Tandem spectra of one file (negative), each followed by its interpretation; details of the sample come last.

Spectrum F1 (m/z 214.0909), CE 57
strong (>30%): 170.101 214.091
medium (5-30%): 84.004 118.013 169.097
Composition C9H13N2O4-; not identified further. The selected precursor is its M+1 isotope peak. It comes off at 1.8 min.

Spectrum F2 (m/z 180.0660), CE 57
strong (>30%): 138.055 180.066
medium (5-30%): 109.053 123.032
Likely formula C9H11NO3 ([M-H]-, ion C9H10NO3-). Estimated probability 0.88. It comes off at 1.8 min.
Peak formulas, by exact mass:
  138.055 = C7H8NO2- (C2H2O lost)
  180.066 = C9H10NO3- (precursor)

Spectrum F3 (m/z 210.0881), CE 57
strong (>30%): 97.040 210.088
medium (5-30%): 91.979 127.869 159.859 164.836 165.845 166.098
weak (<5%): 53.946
Likely formula C9H13N3O3 ([M-H]-, ion C9H12N3O3-). A better scan would help confirm this. Estimated probability 0.79. It comes off at 2.3 min.
Peak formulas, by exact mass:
  97.040 = C4H5N2O- (C5H7NO2 lost)
  166.098 = C8H12N3O- (CO2 lost)
  210.088 = C9H12N3O3- (precursor)

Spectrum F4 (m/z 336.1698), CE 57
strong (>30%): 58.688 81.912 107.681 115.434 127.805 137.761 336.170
Composition C14H27ClN3O4-; not identified further. Another ion of the same compound would help confirm this. Some main peaks are unassigned, so the spectrum may be mixed. It comes off at 2.3 min.

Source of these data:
MS platform: Thermo Q Exactive HF hybrid Orbitrap
Treatment: Lobelinehydrochloride
Material: bacterial growth medium
Run type: medium control
Medium: Brain Heart Infusion
Dose: 20 µM
This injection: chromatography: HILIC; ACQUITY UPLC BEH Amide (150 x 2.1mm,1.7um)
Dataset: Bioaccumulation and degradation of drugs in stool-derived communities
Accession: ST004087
